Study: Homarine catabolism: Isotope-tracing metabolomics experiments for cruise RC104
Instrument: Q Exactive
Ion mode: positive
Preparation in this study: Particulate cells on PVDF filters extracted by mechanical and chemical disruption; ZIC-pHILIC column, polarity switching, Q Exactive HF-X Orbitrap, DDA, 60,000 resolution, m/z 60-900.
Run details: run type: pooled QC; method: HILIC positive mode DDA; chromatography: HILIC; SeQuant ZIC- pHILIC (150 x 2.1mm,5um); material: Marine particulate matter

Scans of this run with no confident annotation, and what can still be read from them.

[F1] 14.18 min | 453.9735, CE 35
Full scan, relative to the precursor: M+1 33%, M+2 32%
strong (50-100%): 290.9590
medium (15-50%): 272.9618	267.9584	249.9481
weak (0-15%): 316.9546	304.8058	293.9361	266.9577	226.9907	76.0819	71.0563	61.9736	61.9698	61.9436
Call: Reads as inorganic or metal-containing ion.

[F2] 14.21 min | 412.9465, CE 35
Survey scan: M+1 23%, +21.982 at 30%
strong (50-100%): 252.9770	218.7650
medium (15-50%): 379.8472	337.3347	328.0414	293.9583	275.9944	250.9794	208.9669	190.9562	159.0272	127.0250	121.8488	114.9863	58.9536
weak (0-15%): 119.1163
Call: Reads as inorganic or metal-containing ion.

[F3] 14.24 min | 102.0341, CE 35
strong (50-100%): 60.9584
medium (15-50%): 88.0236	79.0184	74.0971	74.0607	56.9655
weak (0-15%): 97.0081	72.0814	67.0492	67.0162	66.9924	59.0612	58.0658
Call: Formula: undetermined. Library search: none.

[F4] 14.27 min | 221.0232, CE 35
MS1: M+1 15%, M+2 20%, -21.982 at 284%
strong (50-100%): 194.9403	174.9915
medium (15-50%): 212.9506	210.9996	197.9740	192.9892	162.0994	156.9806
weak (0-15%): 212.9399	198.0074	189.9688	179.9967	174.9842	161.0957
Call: Reads as inorganic or metal-containing ion.

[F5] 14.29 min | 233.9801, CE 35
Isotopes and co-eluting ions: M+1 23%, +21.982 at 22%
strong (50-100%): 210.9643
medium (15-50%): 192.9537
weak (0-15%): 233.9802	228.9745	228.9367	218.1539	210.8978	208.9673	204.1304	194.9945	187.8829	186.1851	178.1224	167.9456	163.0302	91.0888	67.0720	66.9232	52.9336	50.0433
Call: Reads as inorganic or metal-containing ion.

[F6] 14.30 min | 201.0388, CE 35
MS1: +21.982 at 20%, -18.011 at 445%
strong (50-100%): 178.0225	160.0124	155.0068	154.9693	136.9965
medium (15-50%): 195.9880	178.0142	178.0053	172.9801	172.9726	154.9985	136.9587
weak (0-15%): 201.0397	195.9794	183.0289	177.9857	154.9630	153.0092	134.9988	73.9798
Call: Losses from the precursor: H2O to 183.0289, C2H6O to 154.9985. Formula: undetermined. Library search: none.

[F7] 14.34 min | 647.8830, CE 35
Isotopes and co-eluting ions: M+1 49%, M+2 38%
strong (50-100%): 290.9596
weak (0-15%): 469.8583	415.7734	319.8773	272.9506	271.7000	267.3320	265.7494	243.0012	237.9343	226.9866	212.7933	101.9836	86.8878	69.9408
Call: Reads as inorganic or metal-containing ion.

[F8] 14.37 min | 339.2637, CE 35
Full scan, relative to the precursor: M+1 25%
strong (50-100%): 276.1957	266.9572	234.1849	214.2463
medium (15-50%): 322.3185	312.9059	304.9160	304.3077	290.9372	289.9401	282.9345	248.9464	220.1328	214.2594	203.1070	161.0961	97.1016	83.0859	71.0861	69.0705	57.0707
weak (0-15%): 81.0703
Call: Small ions: 97.1016 C7H13+, 83.0859 C6H11+, 81.0703 C6H9+, 71.0861 C5H11+, 69.0705 C5H9+. Formula: undetermined. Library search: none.

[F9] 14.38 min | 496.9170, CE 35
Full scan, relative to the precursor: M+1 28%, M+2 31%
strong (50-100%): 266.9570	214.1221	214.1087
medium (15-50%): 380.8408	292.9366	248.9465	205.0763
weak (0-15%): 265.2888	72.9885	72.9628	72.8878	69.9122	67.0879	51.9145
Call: Reads as inorganic or metal-containing ion. A better scan would help confirm this.

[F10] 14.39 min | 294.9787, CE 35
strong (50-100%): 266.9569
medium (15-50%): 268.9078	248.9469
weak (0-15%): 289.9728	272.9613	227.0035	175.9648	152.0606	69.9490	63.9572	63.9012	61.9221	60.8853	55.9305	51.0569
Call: Reads as inorganic or metal-containing ion.

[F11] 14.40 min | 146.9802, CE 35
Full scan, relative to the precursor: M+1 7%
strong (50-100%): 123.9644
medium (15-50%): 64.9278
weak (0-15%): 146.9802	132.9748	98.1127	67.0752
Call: Reads as inorganic or metal-containing ion.

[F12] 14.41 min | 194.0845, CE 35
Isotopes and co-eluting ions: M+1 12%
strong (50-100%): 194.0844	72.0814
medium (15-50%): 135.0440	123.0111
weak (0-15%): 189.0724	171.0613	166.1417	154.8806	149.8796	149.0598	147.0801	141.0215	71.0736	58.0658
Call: Ion formula probably C7H16NO3S+.
Fragment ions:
194.0844 precursor
123.0111 C3H7O3S+ (C4H9N lost)
72.0814 C4H10N+
58.0658 C3H8N+

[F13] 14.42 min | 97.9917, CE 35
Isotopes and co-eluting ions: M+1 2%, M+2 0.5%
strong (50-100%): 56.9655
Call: Reads as inorganic or metal-containing ion. A better scan would help confirm this.

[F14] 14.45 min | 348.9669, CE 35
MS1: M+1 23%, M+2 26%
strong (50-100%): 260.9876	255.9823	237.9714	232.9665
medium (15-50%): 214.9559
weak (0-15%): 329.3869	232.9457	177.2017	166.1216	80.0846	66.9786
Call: Reads as inorganic or metal-containing ion.

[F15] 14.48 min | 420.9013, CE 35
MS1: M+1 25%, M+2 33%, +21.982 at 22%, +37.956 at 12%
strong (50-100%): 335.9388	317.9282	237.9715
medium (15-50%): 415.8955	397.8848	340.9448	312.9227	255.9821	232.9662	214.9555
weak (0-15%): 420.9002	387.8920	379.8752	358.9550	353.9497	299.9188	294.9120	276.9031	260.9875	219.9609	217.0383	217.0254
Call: Reads as inorganic or metal-containing ion.

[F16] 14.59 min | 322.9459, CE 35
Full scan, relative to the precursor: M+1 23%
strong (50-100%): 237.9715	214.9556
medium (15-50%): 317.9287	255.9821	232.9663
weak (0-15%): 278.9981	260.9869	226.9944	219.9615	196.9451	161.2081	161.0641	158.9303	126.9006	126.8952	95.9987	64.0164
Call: Reads as inorganic or metal-containing ion.

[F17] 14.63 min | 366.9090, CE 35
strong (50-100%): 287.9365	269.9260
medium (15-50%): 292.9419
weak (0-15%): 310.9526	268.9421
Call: Reads as inorganic or metal-containing ion.

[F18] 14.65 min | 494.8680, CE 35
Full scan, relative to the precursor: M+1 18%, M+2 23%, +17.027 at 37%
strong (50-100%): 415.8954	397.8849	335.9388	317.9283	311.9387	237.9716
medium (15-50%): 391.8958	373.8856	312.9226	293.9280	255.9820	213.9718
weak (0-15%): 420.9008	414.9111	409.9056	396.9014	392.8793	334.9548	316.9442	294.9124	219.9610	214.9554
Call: Reads as inorganic or metal-containing ion.

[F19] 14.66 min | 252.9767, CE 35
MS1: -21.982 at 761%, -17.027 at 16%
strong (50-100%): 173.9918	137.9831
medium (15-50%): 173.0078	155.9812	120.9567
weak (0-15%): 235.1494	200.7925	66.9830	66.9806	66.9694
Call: Reads as inorganic or metal-containing ion.

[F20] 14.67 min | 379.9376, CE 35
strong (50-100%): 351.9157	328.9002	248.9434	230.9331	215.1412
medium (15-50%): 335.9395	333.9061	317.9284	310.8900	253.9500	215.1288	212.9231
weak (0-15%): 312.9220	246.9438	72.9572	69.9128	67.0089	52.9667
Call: Reads as inorganic or metal-containing ion.

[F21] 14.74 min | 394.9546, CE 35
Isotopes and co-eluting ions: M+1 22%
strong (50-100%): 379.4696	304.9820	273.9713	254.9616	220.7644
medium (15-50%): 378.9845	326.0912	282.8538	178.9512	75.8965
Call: Reads as inorganic or metal-containing ion.

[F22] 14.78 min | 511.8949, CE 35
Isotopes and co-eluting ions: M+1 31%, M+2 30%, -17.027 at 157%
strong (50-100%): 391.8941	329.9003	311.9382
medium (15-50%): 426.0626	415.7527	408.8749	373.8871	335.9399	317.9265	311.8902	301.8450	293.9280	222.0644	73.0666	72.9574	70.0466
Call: Reads as inorganic or metal-containing ion.
